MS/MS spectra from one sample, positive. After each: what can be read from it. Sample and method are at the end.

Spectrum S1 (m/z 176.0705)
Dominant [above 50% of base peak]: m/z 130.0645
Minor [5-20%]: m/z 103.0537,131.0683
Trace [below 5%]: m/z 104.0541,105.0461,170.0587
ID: Likely Indole-3-acetic acid, O=C(O)Cc1c[nH]c2ccccc12 (C10H9NO2, [M+H]+). Class: Indoles and derivatives. RT 3.3 min.
Peaks: 103.0537 = C8H7+ (C2H3NO2 lost) | 130.0645 = C9H8N+ indolylmethyl (quinolinium)
Candidates for C10H9NO2 [M+H]+, with the chance of each: Indole-3-acetic acid, O=C(O)Cc1c[nH]c2ccccc12: 0.71 | none of these: 0.29

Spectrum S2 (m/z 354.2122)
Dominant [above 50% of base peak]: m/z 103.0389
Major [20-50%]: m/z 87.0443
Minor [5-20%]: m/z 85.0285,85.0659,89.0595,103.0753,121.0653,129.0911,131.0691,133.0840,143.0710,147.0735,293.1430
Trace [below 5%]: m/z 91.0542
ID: [M+NH4]+ of C15H28O8; best candidate, uncertain: C=CCOCCOCCOCCOCCOCCOCC(=O)O. RT 3.4 min.
Peaks: 85.0285 = C4H5O2+ | 87.0443 = C4H7O2+ | 89.0595 = C4H9O2+ | 91.0542 = C7H7+ | 103.0389 = C4H7O3+ | 103.0753 = C5H11O2+ | 129.0911 = C7H13O2+ | 131.0691 = C6H11O3+
Candidates for C15H28O8 [M+NH4]+, with the chance of each: C=CCOCCOCCOCCOCCOCCOCC(=O)O: 0.63 | none of these: 0.37

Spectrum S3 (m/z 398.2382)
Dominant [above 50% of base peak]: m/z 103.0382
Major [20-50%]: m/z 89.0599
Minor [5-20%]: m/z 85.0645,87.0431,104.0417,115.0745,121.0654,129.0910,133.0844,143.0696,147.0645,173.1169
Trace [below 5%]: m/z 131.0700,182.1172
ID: [M+NH4]+ of C17H32O9; best candidate, uncertain: C=CCOCCOCCOCCOCCOCCOCCOCC(=O)O. Class: Carboxylic acids and derivatives. RT 3.5 min.
Peaks: 85.0645 = C5H9O+ | 87.0431 = C4H7O2+ | 89.0599 = C4H9O2+ | 103.0382 = C4H7O3+ | 115.0745 = C6H11O2+ | 129.0910 = C7H13O2+ | 131.0700 = C6H11O3+ | 133.0844 = C6H13O3+ | 143.0696 = C7H11O3+ | 147.0645 = C6H11O4+ | 173.1169 = C9H17O3+ | 182.1172 = C10H16NO2+
Candidates for C17H32O9 [M+NH4]+, with the chance of each: C=CCOCCOCCOCCOCCOCCOCCOCC(=O)O: 0.53 | none of these: 0.47

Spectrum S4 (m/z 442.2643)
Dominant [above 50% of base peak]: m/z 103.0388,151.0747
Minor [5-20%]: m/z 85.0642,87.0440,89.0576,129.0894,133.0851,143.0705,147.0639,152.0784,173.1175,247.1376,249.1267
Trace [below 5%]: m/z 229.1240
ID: Tentative composition C19H40NO10+. RT 3.7 min.
Peaks: 85.0642 = C5H9O+ | 87.0440 = C4H7O2+ | 103.0388 = C4H7O3+ | 133.0851 = C6H13O3+ | 143.0705 = C7H11O3+ | 147.0639 = C6H11O4+ | 151.0747 = C9H11O2+
Candidates for C19H36O10 [M+NH4]+, with the chance of each: C=CCOCCOCCOCCOCCOCCOCCOCCOCC(=O)O: 0.49 | none of these: 0.51

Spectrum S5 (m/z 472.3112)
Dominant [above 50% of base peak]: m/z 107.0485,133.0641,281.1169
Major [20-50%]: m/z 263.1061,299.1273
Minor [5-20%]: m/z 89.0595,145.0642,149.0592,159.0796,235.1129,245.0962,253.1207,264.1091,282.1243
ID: Low-mass fragments fit 89.0595 C4H9O2+. RT 3.7 min.

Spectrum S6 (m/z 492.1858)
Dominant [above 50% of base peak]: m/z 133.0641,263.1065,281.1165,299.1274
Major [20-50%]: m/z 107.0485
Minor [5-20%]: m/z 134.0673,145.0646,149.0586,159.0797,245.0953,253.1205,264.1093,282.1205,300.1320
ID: Tentatively Enterolactone 3''-glucuronide, O=C1OCC(Cc2cccc(OC3OC(C(=O)O)C(O)C(O)C3O)c2)C1Cc1cccc(O)c1 or a related isomer (C24H26O10, [M+NH4]+). Class: Lignan glycosides. RT 3.7 min.
Peaks: 107.0485 = C7H7O+ | 133.0641 = C9H9O+ | 145.0646 = C10H9O+ | 149.0586 = C9H9O2+ | 159.0797 = C11H11O+ | 245.0953 = C18H13O+ | 253.1205 = C17H17O2+ | 263.1065 = C18H15O2+ | 281.1165 = C18H17O3+ | 299.1274 = C18H19O4+
Candidates for C24H26O10 [M+NH4]+, with the chance of each: Enterolactone 3''-glucuronide, O=C1OCC(Cc2cccc(OC3OC(C(=O)O)C(O)C(O)C3O)c2)C1Cc1cccc(O)c1: 0.26 | Enterolactone 3'-glucuronide, O=C1OCC(Cc2cccc(O)c2)C1Cc1cccc(OC2OC(C(=O)O)C(O)C(O)C2O)c1: 0.24 | none of these: 0.50

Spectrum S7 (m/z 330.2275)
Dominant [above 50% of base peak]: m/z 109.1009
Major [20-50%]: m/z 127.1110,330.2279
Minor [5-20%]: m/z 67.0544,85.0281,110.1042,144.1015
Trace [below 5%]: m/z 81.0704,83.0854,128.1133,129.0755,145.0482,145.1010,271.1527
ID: Ion C17H32NO5+, likely [M+H]+ of C17H31NO5; structure open. RT 3.8 min.
Peaks: 67.0544 = C5H7+ | 85.0281 = C4H5O2+ | 109.1009 = C8H13+ | 127.1110 = C8H15O+ | 144.1015 = C7H14NO2+ | 330.2279 = precursor

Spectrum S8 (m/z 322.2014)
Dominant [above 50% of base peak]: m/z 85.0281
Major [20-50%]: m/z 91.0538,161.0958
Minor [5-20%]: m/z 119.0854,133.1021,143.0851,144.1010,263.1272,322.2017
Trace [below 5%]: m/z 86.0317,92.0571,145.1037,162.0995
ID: Ion C18H28NO4+, likely [M+H]+ of C18H27NO4; structure open. Class: Fatty Acyls. RT 3.8 min.
Peaks: 85.0281 = C4H5O2+ | 91.0538 = C7H7+ | 119.0854 = C9H11+ | 143.0851 = C11H11+ | 144.1010 = C7H14NO2+ | 161.0958 = C11H13O+ | 263.1272 = C15H19O4+ (C3H9N lost) | 322.2017 = precursor

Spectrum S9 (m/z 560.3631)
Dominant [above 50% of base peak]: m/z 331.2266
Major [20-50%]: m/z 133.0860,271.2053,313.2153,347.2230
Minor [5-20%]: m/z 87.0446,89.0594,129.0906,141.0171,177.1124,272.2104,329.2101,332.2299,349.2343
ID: The ion is C25H54NO12+. A better scan would help confirm this. RT 3.9 min.

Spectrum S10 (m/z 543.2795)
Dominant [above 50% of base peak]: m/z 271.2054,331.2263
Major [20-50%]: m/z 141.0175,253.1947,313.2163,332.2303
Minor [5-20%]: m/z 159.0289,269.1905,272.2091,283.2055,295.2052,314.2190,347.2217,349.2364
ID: Tentatively Cortolone-3-glucuronide, CC12CC(OC3OC(C(=O)O)C(O)C(O)C3O)CCC1CCC1C2C(=O)CC2(C)C1CCC2(O)C(O)CO or a related isomer (C27H42O11, [M+H]+). Class: Steroids and steroid derivatives. RT 3.9 min.
Peaks: 141.0175 = C6H5O4+ | 159.0289 = C6H7O5+ | 253.1947 = C19H25+ | 271.2054 = C19H27O+ | 283.2055 = C20H27O+ | 295.2052 = C21H27O+ | 313.2163 = C21H29O2+ | 331.2263 = C21H31O3+ | 347.2217 = C21H31O4+ | 349.2364 = C21H33O4+
Candidates for C27H42O11 [M+H]+, with the chance of each: CC12CCC(OC3OC(C(=O)O)C(O)C(O)C3O)CC1CCC1C2C(=O)CC2(C)C1CCC2(O)C(O)CO: 0.23 | Cortolone-3-glucuronide, CC12CC(OC3OC(C(=O)O)C(O)C(O)C3O)CCC1CCC1C2C(=O)CC2(C)C1CCC2(O)C(O)CO: 0.13 | CC12CCC(O)CC1CCC1C2C(O)CC2(C)C1CCC2(O)C(=O)COC1OC(C(=O)O)C(O)C(O)C1O: 0.05 | none of these: 0.59

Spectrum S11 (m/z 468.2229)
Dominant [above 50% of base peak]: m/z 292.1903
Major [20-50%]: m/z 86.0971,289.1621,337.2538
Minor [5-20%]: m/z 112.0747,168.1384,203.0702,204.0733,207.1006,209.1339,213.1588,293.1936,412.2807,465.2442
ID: Ion C23H34NO9+, likely [M+H]+ of C23H33NO9; structure open. RT 3.9 min.
Peaks: 112.0747 = C6H10NO+ | 168.1384 = C10H18NO+ | 203.0702 = C12H11O3+ | 207.1006 = C12H15O3+ | 289.1621 = C14H25O6+ | 292.1903 = C17H26NO3+
Candidates for C23H33NO9 [M+H]+, with the chance of each: COc1cc(CCCCC(=O)N2CCCCC2)ccc1OC1OC(C(=O)O)C(O)C(O)C1O (in silico): 0.21 | none of these: 0.79

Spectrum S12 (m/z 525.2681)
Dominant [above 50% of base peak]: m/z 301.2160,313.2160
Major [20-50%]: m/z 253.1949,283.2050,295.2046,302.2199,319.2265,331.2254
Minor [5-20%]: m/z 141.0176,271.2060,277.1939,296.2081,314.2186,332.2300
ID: Ion C27H41O10+, likely [M+H]+ of C27H40O10; structure open. Class: Steroids and steroid derivatives. RT 4.0 min.
Peaks: 141.0176 = C6H5O4+ | 253.1949 = C19H25+ | 277.1939 = C21H25+ | 283.2050 = C20H27O+ | 295.2046 = C21H27O+ | 301.2160 = C20H29O2+ | 313.2160 = C21H29O2+ | 319.2265 = C20H31O3+ | 331.2254 = C21H31O3+
Candidates for C27H40O10 [M+H]+, with the chance of each: CC12CC(=O)C3C(CCC4CC(O)CCC43C)C1CCC2C(=O)COC1OC(C(=O)O)C(O)C(O)C1O: 0.08 | CC12CC(=O)C3C(CCC4CC(OC5OC(C(=O)O)C(O)C(O)C5O)CCC43C)C1CCC2C(=O)CO: 0.07 | CC12CCC(=O)CC1CCC1C2CCC2(C)C1CCC2(O)C(=O)COC1OC(C(=O)O)C(O)C(O)C1O (in silico): 0.03 | none of these: 0.82

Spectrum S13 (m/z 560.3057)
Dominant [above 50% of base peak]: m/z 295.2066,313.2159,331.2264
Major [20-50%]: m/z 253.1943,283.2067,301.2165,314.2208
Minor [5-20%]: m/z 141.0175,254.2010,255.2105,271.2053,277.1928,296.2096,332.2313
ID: Ion C27H46NO11+, likely [M+NH4]+ of C27H42O11; structure open. RT 4.0 min.

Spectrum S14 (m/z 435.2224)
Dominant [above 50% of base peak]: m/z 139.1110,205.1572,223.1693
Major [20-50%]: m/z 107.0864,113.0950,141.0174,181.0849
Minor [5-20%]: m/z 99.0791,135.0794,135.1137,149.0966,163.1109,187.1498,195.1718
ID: Ion C20H35O10+, likely [M+H]+ of C20H34O10; structure open. RT 4.0 min.
Peaks: 99.0791 = C6H11O+ | 113.0950 = C7H13O+ | 135.0794 = C9H11O+ | 139.1110 = C9H15O+ | 141.0174 = C6H5O4+ | 163.1109 = C11H15O+ | 181.0849 = C10H13O3+ | 205.1572 = C14H21O+ | 223.1693 = C14H23O2+

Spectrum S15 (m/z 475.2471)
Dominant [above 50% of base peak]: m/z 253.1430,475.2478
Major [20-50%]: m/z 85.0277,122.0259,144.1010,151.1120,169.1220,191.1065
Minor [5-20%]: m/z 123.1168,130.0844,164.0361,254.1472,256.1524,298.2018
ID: Ion C22H39N2O7S+, likely [M+H]+ of C22H38N2O7S; structure open. RT 4.0 min.
Peaks: 85.0277 = C4H5O2+ | 122.0259 = C3H8NO2S+ | 123.1168 = C9H15+ | 144.1010 = C7H14NO2+ | 151.1120 = C10H15O+ | 169.1220 = C10H17O2+ | 191.1065 = C12H15O2+ | 253.1430 = C14H21O4+ | 256.1524 = C13H22NO4+ | 298.2018 = C19H26N2O+• | 475.2478 = precursor
Candidates for C22H38N2O7S [M+H]+, with the chance of each: CCCCCC=CC(CC(=O)OC(CC(=O)[O-])C[N+](C)(C)C)SCC(NC(C)=O)C(=O)O (in silico): 0.17 | none of these: 0.83

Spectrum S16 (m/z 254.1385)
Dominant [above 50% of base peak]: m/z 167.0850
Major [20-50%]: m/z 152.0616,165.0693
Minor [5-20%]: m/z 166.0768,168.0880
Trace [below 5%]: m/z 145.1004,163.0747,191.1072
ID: The ion is C13H20NO4+. RT 4.0 min.

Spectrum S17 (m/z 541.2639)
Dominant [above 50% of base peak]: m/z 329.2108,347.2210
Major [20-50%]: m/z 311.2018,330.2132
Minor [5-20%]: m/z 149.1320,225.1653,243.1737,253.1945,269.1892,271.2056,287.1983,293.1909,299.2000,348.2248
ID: Tentatively CC12CCC(OC3OC(C(=O)O)C(O)C(O)C3O)CC1CCC1C2C(=O)CC2(C)C1CCC2(O)C(=O)CO or a related isomer (C27H40O11, [M+H]+). Class: Steroids and steroid derivatives. RT 4.0 min.
Peaks: 149.1320 = C11H17+ | 243.1737 = C17H23O+ | 253.1945 = C19H25+ | 269.1892 = C19H25O+ | 271.2056 = C19H27O+ | 287.1983 = C19H27O2+ | 299.2000 = C20H27O2+ | 329.2108 = C21H29O3+ | 347.2210 = C21H31O4+
Candidates for C27H40O11 [M+H]+, with the chance of each: CC12CCC(OC3OC(C(=O)O)C(O)C(O)C3O)CC1CCC1C2C(=O)CC2(C)C1CCC2(O)C(=O)CO: 0.33 | CC12CCC(O)CC1CCC1C2C(=O)CC2(C)C1CCC2(O)C(=O)COC1OC(C(=O)O)C(O)C(O)C1O: 0.23 | none of these: 0.44

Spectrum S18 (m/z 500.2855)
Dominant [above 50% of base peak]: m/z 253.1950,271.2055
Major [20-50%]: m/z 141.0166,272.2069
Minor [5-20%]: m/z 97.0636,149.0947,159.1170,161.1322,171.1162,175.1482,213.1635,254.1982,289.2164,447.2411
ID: Tentatively 11-beta-hydroxyandrosterone-3-glucuronide, CC12CC(O)C3C(CCC4CC(OC5OC(C(=O)O)C(O)C(O)C5O)CCC43C)C1CCC2=O or a related isomer (C25H38O9, [M+NH4]+). Class: Steroids and steroid derivatives. RT 4.1 min.
Peaks: 97.0636 = C6H9O+ | 141.0166 = C6H5O4+ | 149.0947 = C10H13O+ | 159.1170 = C12H15+ | 161.1322 = C12H17+ | 171.1162 = C13H15+ | 175.1482 = C13H19+ | 213.1635 = C16H21+ | 253.1950 = C19H25+ | 271.2055 = C19H27O+ | 289.2164 = C19H29O2+
Candidates for C25H38O9 [M+NH4]+, with the chance of each: 11-beta-hydroxyandrosterone-3-glucuronide, CC12CC(O)C3C(CCC4CC(OC5OC(C(=O)O)C(O)C(O)C5O)CCC43C)C1CCC2=O: 0.41 | CC12CCC3C(CCC4CC(OC5OC(C(=O)O)C(O)C(O)C5O)CC(O)C43C)C1CCC2=O: 0.07 | none of these: 0.52

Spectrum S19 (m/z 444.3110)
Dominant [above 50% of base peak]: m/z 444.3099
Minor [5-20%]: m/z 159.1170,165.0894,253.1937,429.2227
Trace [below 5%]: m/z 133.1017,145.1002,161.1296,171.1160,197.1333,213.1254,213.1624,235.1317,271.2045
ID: Tentative composition C27H42NO4+. RT 4.1 min.
Peaks: 145.1002 = C11H13+ | 159.1170 = C12H15+ | 165.0894 = C10H13O2+ | 171.1160 = C13H15+ | 213.1254 = C15H17O+ | 213.1624 = C16H21+ | 235.1317 = C14H19O3+ | 253.1937 = C19H25+ | 271.2045 = C19H27O+ | 444.3099 = precursor
Candidates, with the chance of each: CC(=O)OC1CCC2(C)C(=CCC3C2CCC2(C)C3CC(N3CCCC3)C2OC(C)=O)C1 as [M+H]+: 0.22 | COC(=O)C=CC(C)C1=CCC2C3CC=C4CC(OC(C)=O)CCC4(C)C3CCC12C as [M+NH4]+: 0.04 | none of these: 0.74

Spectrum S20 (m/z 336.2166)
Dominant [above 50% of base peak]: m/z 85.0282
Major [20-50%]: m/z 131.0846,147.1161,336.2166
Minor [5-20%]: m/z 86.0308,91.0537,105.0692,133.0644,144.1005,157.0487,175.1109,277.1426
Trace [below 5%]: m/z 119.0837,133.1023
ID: Ion C19H30NO4+, likely [M+H]+ of C19H29NO4; structure open. Class: Fatty Acyls. RT 4.2 min.
Peaks: 85.0282 = C4H5O2+ | 91.0537 = C7H7+ | 105.0692 = C8H9+ | 131.0846 = C10H11+ | 133.0644 = C9H9O+ | 144.1005 = C7H14NO2+ | 147.1161 = C11H15+ | 157.0487 = C7H9O4+ | 175.1109 = C12H15O+ | 277.1426 = C16H21O4+ (C3H9N lost) | 336.2166 = precursor

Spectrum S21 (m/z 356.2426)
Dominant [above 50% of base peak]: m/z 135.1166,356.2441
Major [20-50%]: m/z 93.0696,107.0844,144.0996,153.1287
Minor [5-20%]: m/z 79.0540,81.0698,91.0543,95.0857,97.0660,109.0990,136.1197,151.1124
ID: Low-mass fragments fit 135.1166 C10H15+, 107.0844 C8H11+, 95.0857 C7H11+, 93.0696 C7H9+, 91.0543 C7H7+, 81.0698 C6H9+, 79.0540 C6H7+. RT 4.3 min.

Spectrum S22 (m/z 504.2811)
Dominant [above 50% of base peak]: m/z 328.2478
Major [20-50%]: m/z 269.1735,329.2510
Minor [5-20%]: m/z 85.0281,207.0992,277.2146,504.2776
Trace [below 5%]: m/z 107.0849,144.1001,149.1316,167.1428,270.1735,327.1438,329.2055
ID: Neutral losses: C6H8O6 to 328.2478. Low-mass fragments fit 85.0281 C4H5O2+. RT 4.4 min.

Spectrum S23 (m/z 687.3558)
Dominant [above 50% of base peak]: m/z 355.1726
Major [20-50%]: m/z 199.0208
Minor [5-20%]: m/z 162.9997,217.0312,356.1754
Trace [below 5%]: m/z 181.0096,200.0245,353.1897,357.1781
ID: Tentative composition C32H56NaO14+. Class: Organooxygen compounds. RT 4.4 min.
Peaks: 162.9997 = C6H4NaO4+ | 199.0208 = C6H8NaO6+ | 217.0312 = C6H10NaO7+

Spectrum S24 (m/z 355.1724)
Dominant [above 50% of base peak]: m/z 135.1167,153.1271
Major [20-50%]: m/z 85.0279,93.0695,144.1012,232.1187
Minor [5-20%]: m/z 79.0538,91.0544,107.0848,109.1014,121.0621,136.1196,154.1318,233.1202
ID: Tentative composition C16H28NaO7+. RT 4.5 min.
Peaks: 79.0538 = C6H7+ | 85.0279 = C4H5O2+ | 91.0544 = C7H7+ | 93.0695 = C7H9+ | 107.0848 = C8H11+ | 109.1014 = C8H13+ | 121.0621 = C6H10NaO+ | 135.1167 = C10H15+ | 153.1271 = C10H17O+
Candidates for C16H28O7 [M+Na]+, with the chance of each: CC1CCC(C(C)C)C(OC2OC(C(=O)O)C(O)C(O)C2O)C1: 0.35 | none of these: 0.65

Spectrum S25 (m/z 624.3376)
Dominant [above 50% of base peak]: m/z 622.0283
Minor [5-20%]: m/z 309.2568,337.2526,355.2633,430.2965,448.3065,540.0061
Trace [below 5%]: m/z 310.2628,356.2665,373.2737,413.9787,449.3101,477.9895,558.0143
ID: Tentative composition C32H50NO11+. A better scan would help confirm this. Some main peaks are unassigned, so the spectrum may be mixed. RT 4.5 min.

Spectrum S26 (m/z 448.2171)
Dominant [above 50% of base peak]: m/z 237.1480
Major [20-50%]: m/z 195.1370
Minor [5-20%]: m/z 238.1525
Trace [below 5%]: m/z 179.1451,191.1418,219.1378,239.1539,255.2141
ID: Ion C20H34NO10+, likely [M+NH4]+ of C20H30O10; structure open. RT 4.5 min.
Peaks: 195.1370 = C12H19O2+ | 237.1480 = C14H21O3+

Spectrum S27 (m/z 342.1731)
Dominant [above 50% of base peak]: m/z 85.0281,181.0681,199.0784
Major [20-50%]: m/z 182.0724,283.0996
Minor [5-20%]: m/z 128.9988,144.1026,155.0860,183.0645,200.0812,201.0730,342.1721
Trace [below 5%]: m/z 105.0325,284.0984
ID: Neutral losses: C3H9N to 283.0996. Candidate ion formulas, none certain: C17H28NO4S+ 0.85. The first would be C17H27NO4S as [M+H]+. If C17H28NO4S+: assigned ions: 283.0996 C14H19O4S+, 199.0784 C10H15O2S+, 183.0645 C9H11O4+, 181.0681 C10H13OS+, 105.0325 C7H5O+, 85.0281 C4H5O2+. RT 4.5 min.

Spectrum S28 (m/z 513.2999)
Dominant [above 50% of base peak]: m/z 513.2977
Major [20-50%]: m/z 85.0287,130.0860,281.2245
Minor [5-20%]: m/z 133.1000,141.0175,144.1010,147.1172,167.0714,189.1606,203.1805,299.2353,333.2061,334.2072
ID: Low-mass fragments fit 133.1000 C10H13+, 130.0860 C6H12NO2+, 85.0287 C4H5O2+. RT 4.6 min.

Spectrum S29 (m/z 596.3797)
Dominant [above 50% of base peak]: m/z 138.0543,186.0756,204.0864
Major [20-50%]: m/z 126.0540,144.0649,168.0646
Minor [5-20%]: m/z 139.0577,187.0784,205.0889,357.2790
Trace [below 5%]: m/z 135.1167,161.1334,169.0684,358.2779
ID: Tentatively CC(=O)NC1C(OC2CC3C4CCC(C(C)CCC(=O)O)C4(C)CCC3C3(C)CCC(O)CC23)OC(CO)C(O)C1O or a related isomer (C32H53NO9, [M+H]+). Class: Steroids and steroid derivatives. RT 4.6 min.
Peaks: 126.0540 = C6H8NO2+ | 138.0543 = C7H8NO2+ | 144.0649 = C6H10NO3+ | 168.0646 = C8H10NO3+ | 186.0756 = C8H12NO4+ | 204.0864 = C8H14NO5+ | 357.2790 = C24H37O2+
Candidates for C32H53NO9 [M+H]+, with the chance of each: CC(=O)NC1C(OC2CC3C4CCC(C(C)CCC(=O)O)C4(C)CCC3C3(C)CCC(O)CC23)OC(CO)C(O)C1O: 0.11 | CC(=O)NC1C(OC2CCC3(C)C(C2)CC(O)C2C3CCC3(C)C(C(C)CCC(=O)O)CCC23)OC(CO)C(O)C1O: 0.08 | CC(=O)NC1C(OC2CC3CC(O)CCC3(C)C3CCC4(C)C(C(C)CCC(=O)O)CCC4C23)OC(CO)C(O)C1O: 0.05 | CC(=O)NC1C(OC2CCC3(C)C(CCC4C3CC(O)C3(C)C(C(C)CCC(=O)O)CCC43)C2)OC(CO)C(O)C1O: 0.05 | CC(=O)NC1C(OC2CCC3(C)C(C2)C(O)CC2C4CCC(C(C)CCC(=O)O)C4(C)CCC23)OC(CO)C(O)C1O: 0.04 | none of these: 0.67

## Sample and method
Sample origin: Homo sapiens
Mass spectrometer: maXis
Study design: Human urine from 10 individuals was aliquoted in biological triplicates and stored under five different conditions. The study compares how storage method affects the urine metabolome.
Treatment: storage in fridge for 24 hours
Material: urine
Study: Urine Storage Study 5.16.22
